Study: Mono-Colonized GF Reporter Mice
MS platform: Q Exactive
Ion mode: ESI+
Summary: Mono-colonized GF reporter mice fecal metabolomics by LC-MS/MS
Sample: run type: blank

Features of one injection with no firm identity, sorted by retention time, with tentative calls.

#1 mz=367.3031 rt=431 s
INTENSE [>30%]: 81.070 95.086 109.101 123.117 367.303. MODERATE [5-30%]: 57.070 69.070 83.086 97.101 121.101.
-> Fragments with one fitting formula: 123.117 C9H15+, 109.101 C8H13+, 97.101 C7H13+, 95.086 C7H11+, 83.086 C6H11+, 81.070 C6H9+, 69.070 C5H9+, 57.070 C4H9+.

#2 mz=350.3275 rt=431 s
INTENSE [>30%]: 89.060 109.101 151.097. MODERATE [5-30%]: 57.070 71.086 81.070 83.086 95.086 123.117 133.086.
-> Tentatively 2-[2-(2-tridecoxyethoxy)ethoxy]ethanol, CCCCCCCCCCCCCOCCOCCOCCO or a related isomer (C19H40O4, [M+NH4]+).
Chance of each structure for C19H40O4 [M+NH4]+: 2-[2-(2-tridecoxyethoxy)ethoxy]ethanol, CCCCCCCCCCCCCOCCOCCOCCO, p=38%; 2-[2-(2-tridecan-2-yloxyethoxy)ethoxy]ethanol, CCCCCCCCCCCC(C)OCCOCCOCCO, p=5%; 2-[2-[2-(11-methyldodecoxy)ethoxy]ethoxy]ethanol, CC(C)CCCCCCCCCCOCCOCCOCCO, p=4%; not listed, p=53%
Peak formulas, by exact mass: 57.070 = C4H9+; 71.086 = C5H11+; 81.070 = C6H9+; 83.086 = C6H11+; 95.086 = C7H11+; 109.101 = C8H13+; 123.117 = C9H15+; 151.097 = C6H15O4+

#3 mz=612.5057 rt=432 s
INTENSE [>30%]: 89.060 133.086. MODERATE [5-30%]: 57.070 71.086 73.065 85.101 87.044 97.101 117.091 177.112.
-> Tentatively CCCCCCCCCCCCOCCOCCOCCOCCOCCOCCOCCOCCOCCCC or a related isomer (C32H66O9, [M+NH4]+). Likely class: Organooxygen compounds.
Chance of each structure for C32H66O9 [M+NH4]+: CCCCCCCCCCCCOCCOCCOCCOCCOCCOCCOCCOCCOCCCC, p=63%; CCCCCCCCCCCCCCCCOCCOCCOCCOCCOCCOCCOCCOCCO, p=4%; not listed, p=33%
Peak formulas, by exact mass: 57.070 = C4H9+; 71.086 = C5H11+; 73.065 = C4H9O+; 85.101 = C6H13+; 87.044 = C4H7O2+; 97.101 = C7H13+; 117.091 = C6H13O2+

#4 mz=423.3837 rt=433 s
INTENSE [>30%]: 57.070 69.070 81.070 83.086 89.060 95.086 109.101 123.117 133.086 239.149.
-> C27H51O3+; most likely C27H50O3 as [M+H]+. No structure assigned.
Peak formulas, by exact mass: 57.070 = C4H9+; 69.070 = C5H9+; 81.070 = C6H9+; 83.086 = C6H11+; 95.086 = C7H11+; 109.101 = C8H13+; 123.117 = C9H15+

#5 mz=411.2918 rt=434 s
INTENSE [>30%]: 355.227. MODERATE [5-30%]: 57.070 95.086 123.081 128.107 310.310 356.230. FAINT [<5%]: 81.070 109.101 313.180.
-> Best ion formula, uncertain: C27H39O3+.
Peak formulas, by exact mass: 57.070 = C4H9+; 95.086 = C7H11+; 123.081 = C8H11O+; 313.180 = C20H25O3+ loss of C7H14; 355.227 = C23H31O3+ loss of C4H8

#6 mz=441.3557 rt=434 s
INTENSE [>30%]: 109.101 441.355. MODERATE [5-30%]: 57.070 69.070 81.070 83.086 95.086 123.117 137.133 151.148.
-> Tentatively CCCCCCCCCCCCOCC(C)OCC(C)OCC(C)OCC(C)O or a related isomer (C24H50O5, [M+Na]+). This ion alone may not settle the call.
Peak formulas, by exact mass: 57.070 = C4H9+; 69.070 = C5H9+; 81.070 = C6H9+; 83.086 = C6H11+; 95.086 = C7H11+; 109.101 = C8H13+; 123.117 = C9H15+; 137.133 = C10H17+; 151.148 = C11H19+; 441.355 = C24H50NaO5+ (precursor)

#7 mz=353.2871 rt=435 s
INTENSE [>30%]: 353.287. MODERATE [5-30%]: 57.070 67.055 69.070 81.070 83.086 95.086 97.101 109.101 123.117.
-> Fragments with one fitting formula: 123.117 C9H15+, 109.101 C8H13+, 97.101 C7H13+, 95.086 C7H11+, 83.086 C6H11+, 81.070 C6H9+, 69.070 C5H9+, 67.055 C5H7+, 57.070 C4H9+. Formula candidates: C22H41OS+ (87% of fragment height).

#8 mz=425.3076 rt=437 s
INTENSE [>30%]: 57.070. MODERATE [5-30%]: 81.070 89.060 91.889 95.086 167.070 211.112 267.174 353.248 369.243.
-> C28H41O3+; most likely C28H40O3 as [M+H]+. No structure assigned.
Peak formulas, by exact mass: 57.070 = C4H9+; 81.070 = C6H9+; 95.086 = C7H11+; 167.070 = C9H11O3+; 211.112 = C15H15O+; 267.174 = C19H23O+; 353.248 = C24H33O2+ loss of C4H8O; 369.243 = C24H33O3+ loss of C4H8

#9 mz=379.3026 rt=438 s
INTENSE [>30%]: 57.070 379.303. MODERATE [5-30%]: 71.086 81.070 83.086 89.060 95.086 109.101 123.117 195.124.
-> Fragments with one fitting formula: 123.117 C9H15+, 109.101 C8H13+, 95.086 C7H11+, 89.060 C4H9O2+, 83.086 C6H11+, 81.070 C6H9+, 71.086 C5H11+, 57.070 C4H9+. Commonly read as 89.060 (polyethylene glycol unit), though other structures fit.

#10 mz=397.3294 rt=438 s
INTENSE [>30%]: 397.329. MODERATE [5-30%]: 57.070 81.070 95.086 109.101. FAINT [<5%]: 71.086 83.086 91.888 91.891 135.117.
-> C22H46NaO4+; most likely C22H46O4 as [M+Na]+. No structure assigned. This ion alone may not settle the call.
Peak formulas, by exact mass: 57.070 = C4H9+; 71.086 = C5H11+; 81.070 = C6H9+; 83.086 = C6H11+; 95.086 = C7H11+; 109.101 = C8H13+; 135.117 = C10H15+; 397.329 = C22H46NaO4+ (precursor)

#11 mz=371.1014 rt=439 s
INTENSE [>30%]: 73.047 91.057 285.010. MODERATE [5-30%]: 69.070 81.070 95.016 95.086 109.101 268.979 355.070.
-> Fragments with one fitting formula: 109.101 C8H13+, 95.086 C7H11+, 81.070 C6H9+, 69.070 C5H9+.

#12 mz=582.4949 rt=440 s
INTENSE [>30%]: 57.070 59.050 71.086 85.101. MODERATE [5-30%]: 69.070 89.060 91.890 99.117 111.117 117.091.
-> Tentatively CCCCCCCCCCCCOCC(C)OCC(C)OCC(C)OCC(C)OCC(C)OCCOCCO or a related isomer (C31H64O8, [M+NH4]+).
Chance of each structure for C31H64O8 [M+NH4]+: CCCCCCCCCCOCC(C)OCC(C)OCC(C)OCC(C)OCC(C)OCC(C)OCC(C)O (in silico), p=11%; CCCCCCCCCCCCOCC(C)OCC(C)OCC(C)OCC(C)OCC(C)OCCOCCO, p=6%; CCCCCCCCCCCCCOCC(C)OCC(C)OCC(C)OCC(C)OCCOCCOCCO, p=5%; not listed, p=78%
Peak formulas, by exact mass: 57.070 = C4H9+; 59.050 = C3H7O+; 69.070 = C5H9+; 71.086 = C5H11+; 85.101 = C6H13+; 99.117 = C7H15+; 111.117 = C8H15+; 117.091 = C6H13O2+

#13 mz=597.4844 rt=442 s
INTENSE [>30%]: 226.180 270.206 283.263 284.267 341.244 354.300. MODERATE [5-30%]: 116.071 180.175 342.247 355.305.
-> Formula candidates: C34H65N2O6+ (78% of fragment height). Under C34H65N2O6+: peaks explained: 354.300 C21H40NO3+, 341.244 C18H33N2O4+, 283.263 C18H35O2+, 270.206 C15H28NO3+, 226.180 C13H24NO2+, 180.175 C12H22N+, 116.071 C5H10NO2+.

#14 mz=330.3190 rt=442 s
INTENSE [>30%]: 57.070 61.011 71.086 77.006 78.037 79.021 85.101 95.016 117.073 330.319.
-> Fragments with one fitting formula: 85.101 C6H13+, 71.086 C5H11+, 57.070 C4H9+.

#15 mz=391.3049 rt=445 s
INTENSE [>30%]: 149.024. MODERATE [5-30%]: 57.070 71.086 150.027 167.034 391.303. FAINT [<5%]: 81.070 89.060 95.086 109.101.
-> Fragments with one fitting formula: 71.086 C5H11+, 57.070 C4H9+.

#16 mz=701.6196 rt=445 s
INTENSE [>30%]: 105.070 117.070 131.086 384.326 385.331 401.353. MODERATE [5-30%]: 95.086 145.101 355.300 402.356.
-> Formula candidates: C44H81N2O4+ (92% of fragment height). Under C44H81N2O4+: fragment formulas: 401.353 C26H45N2O+, 384.326 C26H42NO+, 355.300 C25H39O+, 145.101 C11H13+, 131.086 C10H11+, 117.070 C9H9+, 105.070 C8H9+, 95.086 C7H11+.

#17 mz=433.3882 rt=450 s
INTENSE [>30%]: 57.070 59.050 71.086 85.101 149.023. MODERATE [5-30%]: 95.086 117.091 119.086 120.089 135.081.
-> C25H53O5+; most likely C25H52O5 as [M+H]+. No structure assigned.
Chance of each structure for C25H52O5 [M+H]+: CCCCCCCCCCCCCOCC(C)OCC(C)OCC(C)OCC(C)O (in silico), p=16%; not listed, p=84%
Peak formulas, by exact mass: 57.070 = C4H9+; 59.050 = C3H7O+; 71.086 = C5H11+; 85.101 = C6H13+; 95.086 = C7H11+; 117.091 = C6H13O2+; 119.086 = C9H11+; 135.081 = C9H11O+

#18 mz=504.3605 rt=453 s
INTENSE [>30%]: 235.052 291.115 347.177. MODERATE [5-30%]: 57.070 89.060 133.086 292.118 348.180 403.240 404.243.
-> Fragments with one fitting formula: 133.086 C6H13O3+, 89.060 C4H9O2+, 57.070 C4H9+. Commonly read as 133.086 (polyethylene glycol unit), 89.060 (polyethylene glycol unit), though other structures fit.

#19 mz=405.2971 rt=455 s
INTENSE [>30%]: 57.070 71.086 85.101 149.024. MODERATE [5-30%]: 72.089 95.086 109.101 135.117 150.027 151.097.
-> Fragments with one fitting formula: 151.097 C6H15O4+, 135.117 C10H15+, 109.101 C8H13+, 95.086 C7H11+, 85.101 C6H13+, 71.086 C5H11+, 57.070 C4H9+.

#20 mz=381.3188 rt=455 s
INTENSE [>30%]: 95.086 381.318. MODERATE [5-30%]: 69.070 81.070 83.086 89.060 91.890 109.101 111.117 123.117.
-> Fragments with one fitting formula: 123.117 C9H15+, 111.117 C8H15+, 109.101 C8H13+, 95.086 C7H11+, 89.060 C4H9O2+, 83.086 C6H11+, 81.070 C6H9+, 69.070 C5H9+. Commonly read as 89.060 (polyethylene glycol unit), though other structures fit.

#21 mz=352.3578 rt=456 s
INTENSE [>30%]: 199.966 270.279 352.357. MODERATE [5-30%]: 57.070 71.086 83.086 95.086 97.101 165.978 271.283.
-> Best ion formula, uncertain: C23H46NO+.

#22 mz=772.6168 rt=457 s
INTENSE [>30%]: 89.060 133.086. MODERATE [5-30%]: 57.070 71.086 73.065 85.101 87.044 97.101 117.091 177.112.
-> Tentatively CCCCCCCCCCCCCCCCCCOCCOCCOCCOCCOCCOCCOCCOCCOCCOCCOCCO or a related isomer (C40H82O12, [M+NH4]+). Likely class: Organooxygen compounds.
Chance of each structure for C40H82O12 [M+NH4]+: CCCCCCCCCCCCCCCCCCOCCOCCOCCOCCOCCOCCOCCOCCOCCOCCOCCO, p=57%; not listed, p=43%
Peak formulas, by exact mass: 57.070 = C4H9+; 71.086 = C5H11+; 73.065 = C4H9O+; 85.101 = C6H13+; 87.044 = C4H7O2+; 89.060 = C4H9O2+; 97.101 = C7H13+; 117.091 = C6H13O2+; 133.086 = C6H13O3+; 177.112 = C8H17O4+

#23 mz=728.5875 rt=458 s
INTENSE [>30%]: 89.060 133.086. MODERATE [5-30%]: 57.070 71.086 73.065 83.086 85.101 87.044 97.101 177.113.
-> Tentatively CCCCCCCCCCCCCCCCCCOCCOCCOCCOCCOCCOCCOCCOCCOCCOCCO or a related isomer (C38H78O11, [M+NH4]+).
Chance of each structure for C38H78O11 [M+NH4]+: CCCCCCCCCCCCCCCCCCOCCOCCOCCOCCOCCOCCOCCOCCOCCOCCO, p=69%; not listed, p=31%
Peak formulas, by exact mass: 57.070 = C4H9+; 71.086 = C5H11+; 73.065 = C4H9O+; 83.086 = C6H11+; 85.101 = C6H13+; 87.044 = C4H7O2+; 97.101 = C7H13+

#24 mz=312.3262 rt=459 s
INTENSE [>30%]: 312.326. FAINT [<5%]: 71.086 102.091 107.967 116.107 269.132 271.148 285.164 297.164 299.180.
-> Best ion formula, uncertain: C20H42NO+.

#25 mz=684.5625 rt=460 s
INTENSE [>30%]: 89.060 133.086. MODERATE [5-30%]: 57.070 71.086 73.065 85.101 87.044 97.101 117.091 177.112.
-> Tentatively CCCCCCCCCCCCCCCCCCOCCOCCOCCOCCOCCOCCOCCOCCOCCO or a related isomer (C36H74O10, [M+NH4]+).
Chance of each structure for C36H74O10 [M+NH4]+: CCCCCCCCCCCCCCCCCCOCCOCCOCCOCCOCCOCCOCCOCCOCCO, p=53%; not listed, p=47%
Peak formulas, by exact mass: 57.070 = C4H9+; 71.086 = C5H11+; 73.065 = C4H9O+; 85.101 = C6H13+; 87.044 = C4H7O2+; 97.101 = C7H13+; 117.091 = C6H13O2+

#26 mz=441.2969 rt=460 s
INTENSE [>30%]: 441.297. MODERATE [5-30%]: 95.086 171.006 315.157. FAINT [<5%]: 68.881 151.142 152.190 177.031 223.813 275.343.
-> C26H42NaO4+; most likely C26H42O4 as [M+Na]+. No structure assigned. This ion alone may not settle the call.
Peak formulas, by exact mass: 95.086 = C7H11+; 315.157 = C17H24NaO4+; 441.297 = C26H42NaO4+ (precursor)

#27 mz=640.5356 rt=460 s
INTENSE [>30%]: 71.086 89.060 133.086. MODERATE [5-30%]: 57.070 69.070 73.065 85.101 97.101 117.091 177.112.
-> Tentatively CCCCCCCCCCCCCCCCCCOCCOCCOCCOCCOCCOCCOCCOCCO or a related isomer (C34H70O9, [M+NH4]+).
Chance of each structure for C34H70O9 [M+NH4]+: CCCCCCCCCCCCCCCCCCOCCOCCOCCOCCOCCOCCOCCOCCO, p=61%; not listed, p=39%
Peak formulas, by exact mass: 57.070 = C4H9+; 69.070 = C5H9+; 71.086 = C5H11+; 73.065 = C4H9O+; 85.101 = C6H13+; 97.101 = C7H13+; 117.091 = C6H13O2+

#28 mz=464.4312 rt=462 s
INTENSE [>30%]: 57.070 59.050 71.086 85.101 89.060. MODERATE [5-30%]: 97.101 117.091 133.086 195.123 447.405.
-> Tentatively 2-[2-[2-(2-octadecoxyethoxy)ethoxy]ethoxy]ethanol, CCCCCCCCCCCCCCCCCCOCCOCCOCCOCCO or a related isomer (C26H54O5, [M+NH4]+).
Chance of each structure for C26H54O5 [M+NH4]+: 2-[2-[2-(2-octadecoxyethoxy)ethoxy]ethoxy]ethanol, CCCCCCCCCCCCCCCCCCOCCOCCOCCOCCO, p=42%; not listed, p=58%
Peak formulas, by exact mass: 57.070 = C4H9+; 59.050 = C3H7O+; 71.086 = C5H11+; 85.101 = C6H13+; 97.101 = C7H13+; 117.091 = C6H13O2+; 195.123 = C8H19O5+; 447.405 = C26H55O5+ loss of NH3

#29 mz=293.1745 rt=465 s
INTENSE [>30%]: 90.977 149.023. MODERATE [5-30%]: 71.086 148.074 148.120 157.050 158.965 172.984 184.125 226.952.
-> C17H25O4+; most likely C17H24O4 as [M+H]+. No structure assigned.
Chance of each structure for C17H24O4 [M+H]+: monoisononyl phthalate, CC(C)CCCCCCOC(=O)c1ccccc1C(=O)O, p=7%; 2-nonoxycarbonylbenzoic acid, CCCCCCCCCOC(=O)c1ccccc1C(=O)O, p=6%; not listed, p=87%
Peak formulas, by exact mass: 71.086 = C5H11+; 149.023 = C8H5O3+; 157.050 = C7H9O4+

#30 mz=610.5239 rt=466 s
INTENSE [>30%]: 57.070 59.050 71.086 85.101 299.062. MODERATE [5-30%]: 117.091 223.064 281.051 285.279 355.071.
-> Fragments with one fitting formula: 117.091 C6H13O2+, 85.101 C6H13+, 71.086 C5H11+, 59.050 C3H7O+, 57.070 C4H9+.

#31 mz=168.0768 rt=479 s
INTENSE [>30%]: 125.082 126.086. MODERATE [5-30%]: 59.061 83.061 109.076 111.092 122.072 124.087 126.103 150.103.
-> Best ion formula, uncertain: C7H10N3O2+. Much of the strong signal is not assigned to this ion.

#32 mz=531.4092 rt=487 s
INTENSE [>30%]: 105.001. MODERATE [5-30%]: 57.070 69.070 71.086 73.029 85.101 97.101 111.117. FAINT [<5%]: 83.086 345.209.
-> Likely CCCCCCCCCCCCOC(=O)CCSCCC(=O)OCCCCCCC(O)CCCCC or a close isomer (C30H58O5S, [M+H]+).
Chance of each structure for C30H58O5S [M+H]+: Didodecyl 3,3'-sulphinylbispropionate, CCCCCCCCCCCCOC(=O)CC[S+]([O-])CCC(=O)OCCCCCCCCCCCC, p=30%; CCCCCCCCCCCCOC(=O)CCSCCC(=O)OCCCCCCC(O)CCCCC, p=5%; CCCCCCCCCCCCOC(=O)CCSCC(O)C(=O)OCCCCCCCCCCCC, p=4%; CC(C)CCCCCCCCCOC(=O)CC[S+]([O-])CCC(=O)OCCCCCCCCCC(C)C (in silico), p=3%; CCCCCCCCCCCCOC(=O)CCSCCC(=O)OCCCCCCCCCCCCO (in silico), p=3%; not listed, p=55%
Peak formulas, by exact mass: 57.070 = C4H9+; 69.070 = C5H9+; 71.086 = C5H11+; 73.029 = C3H5O2+; 83.086 = C6H11+; 85.101 = C6H13+; 97.101 = C7H13+; 105.001 = C3H5O2S+; 111.117 = C8H15+; 345.209 = C18H33O4S+

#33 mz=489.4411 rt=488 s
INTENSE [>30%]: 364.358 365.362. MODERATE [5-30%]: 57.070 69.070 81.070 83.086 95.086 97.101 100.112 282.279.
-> Best ion formula, uncertain: C31H57N2O2+.
Peak formulas, by exact mass: 57.070 = C4H9+; 69.070 = C5H9+; 81.070 = C6H9+; 83.086 = C6H11+; 95.086 = C7H11+; 97.101 = C7H13+; 100.112 = C6H14N+; 282.279 = C18H36NO+; 364.358 = C24H46NO+

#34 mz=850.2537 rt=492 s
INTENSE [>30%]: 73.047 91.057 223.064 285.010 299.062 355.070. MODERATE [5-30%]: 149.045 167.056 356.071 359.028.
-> Likely siloxane background ion.
